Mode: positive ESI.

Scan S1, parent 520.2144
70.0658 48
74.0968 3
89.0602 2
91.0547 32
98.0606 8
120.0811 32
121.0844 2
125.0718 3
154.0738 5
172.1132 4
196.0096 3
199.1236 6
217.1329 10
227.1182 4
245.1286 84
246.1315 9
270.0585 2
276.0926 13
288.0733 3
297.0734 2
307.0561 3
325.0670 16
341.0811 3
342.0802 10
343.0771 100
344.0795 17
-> Fragments with one fitting formula: 120.0811 C8H10N+, 98.0606 C5H8NO+, 91.0547 C7H7+. RT = 1.9 min

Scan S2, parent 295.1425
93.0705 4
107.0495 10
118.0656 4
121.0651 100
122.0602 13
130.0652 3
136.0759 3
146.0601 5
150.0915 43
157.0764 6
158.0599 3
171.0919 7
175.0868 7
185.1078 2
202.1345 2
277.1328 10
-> Neutral losses: H2O to 277.1328. Fragments with one fitting formula: 171.0919 C11H11N2+, 157.0764 C10H9N2+, 150.0915 C9H12NO+, 122.0602 C7H8NO+, 121.0651 C8H9O+, 107.0495 C7H7O+. RT = 2.1 min

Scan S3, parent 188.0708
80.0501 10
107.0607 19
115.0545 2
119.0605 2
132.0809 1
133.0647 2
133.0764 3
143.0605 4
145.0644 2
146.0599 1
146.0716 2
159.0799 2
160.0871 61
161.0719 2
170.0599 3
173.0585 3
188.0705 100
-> Best ion formula, uncertain: C11H10NO2+. May be an in-source fragment. RT = 2.2 min

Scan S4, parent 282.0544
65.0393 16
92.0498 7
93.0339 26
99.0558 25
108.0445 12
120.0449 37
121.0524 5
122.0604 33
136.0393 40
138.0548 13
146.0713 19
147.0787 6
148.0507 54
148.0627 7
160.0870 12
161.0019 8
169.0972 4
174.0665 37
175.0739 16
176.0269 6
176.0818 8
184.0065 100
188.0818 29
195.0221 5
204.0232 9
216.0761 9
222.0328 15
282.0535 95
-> [M+H]+ of C11H11N3O4S, probably N-[4-[(5-methyl-1,2-oxazol-3-yl)sulfamoyl]phenyl]formamide, Cc1cc(NS(=O)(=O)c2ccc(NC=O)cc2)no1. Class: Benzene and substituted derivatives. RT = 2.3 min.
Annotated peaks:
m/z 65.0393 C5H5+
m/z 92.0498 C6H6N+
m/z 93.0339 C6H5O+
m/z 99.0558 C4H7N2O+ (*Nc1cc(C)on1)
m/z 108.0445 C6H6NO+
m/z 120.0449 C7H6NO+ (*c1ccc(NC=O)cc1)
m/z 122.0604 C7H8NO+ (*c1ccc(NC=O)cc1)
m/z 136.0393 C7H6NO2+
m/z 138.0548 C7H8NO2+
m/z 146.0713 C8H8N3+
m/z 148.0507 C7H6N3O+
m/z 160.0870 C9H10N3+
m/z 161.0019 C4H5N2O3S+ (*S(=O)(=O)Nc1cc(C)on1)
m/z 174.0665 C9H8N3O+
m/z 175.0739 C9H9N3O+•
m/z 176.0818 C9H10N3O+
m/z 184.0065 C7H6NO3S+ (*S(=O)(=O)c1ccc(NC=O)cc1)
m/z 188.0818 C10H10N3O+ loss of CH2O3S
m/z 195.0221 C8H7N2O2S+ loss of C3H5NO2
m/z 204.0232 C9H6N3OS+ loss of C2H6O3
m/z 222.0328 C9H8N3O2S+ loss of C2H4O2
m/z 282.0535 C11H12N3O4S+ precursor
Candidates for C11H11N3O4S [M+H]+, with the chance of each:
N-[4-[(5-methyl-1,2-oxazol-3-yl)sulfamoyl]phenyl]formamide, Cc1cc(NS(=O)(=O)c2ccc(NC=O)cc2)no1: 0.75
other: 0.25

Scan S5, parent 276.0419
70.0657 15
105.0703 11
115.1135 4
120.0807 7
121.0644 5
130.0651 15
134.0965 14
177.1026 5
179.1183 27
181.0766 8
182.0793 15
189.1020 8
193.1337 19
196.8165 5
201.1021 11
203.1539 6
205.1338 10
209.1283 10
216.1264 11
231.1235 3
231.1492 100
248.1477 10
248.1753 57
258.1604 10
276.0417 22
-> The ion is C10H11N3NaO3S+. Another ion of the same compound would help confirm this. RT = 2.3 min

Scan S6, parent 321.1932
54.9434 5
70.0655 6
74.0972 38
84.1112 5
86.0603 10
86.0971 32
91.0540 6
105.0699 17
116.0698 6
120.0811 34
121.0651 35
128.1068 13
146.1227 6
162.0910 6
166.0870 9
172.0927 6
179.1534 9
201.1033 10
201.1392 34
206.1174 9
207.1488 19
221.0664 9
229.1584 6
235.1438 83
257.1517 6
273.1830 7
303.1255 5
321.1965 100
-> Fragments with one fitting formula: 166.0870 C9H12NO2+, 128.1068 C7H14NO+, 121.0651 C8H9O+, 120.0811 C8H10N+, 105.0699 C8H9+, 91.0540 C7H7+, 86.0603 C4H8NO+, 70.0655 C4H8N+. RT = 2.8 min

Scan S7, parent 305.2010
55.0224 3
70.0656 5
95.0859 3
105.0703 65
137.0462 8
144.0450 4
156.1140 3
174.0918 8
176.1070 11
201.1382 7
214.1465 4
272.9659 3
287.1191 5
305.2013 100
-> Best ion formula, uncertain: C21H25N2+. RT = 3.8 min.
Annotated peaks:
m/z 70.0656 C4H8N+
m/z 95.0859 C7H11+
m/z 105.0703 C8H9+
m/z 201.1382 C13H17N2+
m/z 305.2013 C21H25N2+ precursor

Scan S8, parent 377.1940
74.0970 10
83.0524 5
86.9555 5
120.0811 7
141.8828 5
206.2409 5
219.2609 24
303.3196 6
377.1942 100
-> Fragments with one fitting formula: 120.0811 C8H10N+, 74.0970 C4H12N+. RT = 3.9 min

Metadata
Source: Bacillus subtilis
Treatment: sulfamethoxazole
Title: ChemProp2-Xenobiotic Metabolism
Tags: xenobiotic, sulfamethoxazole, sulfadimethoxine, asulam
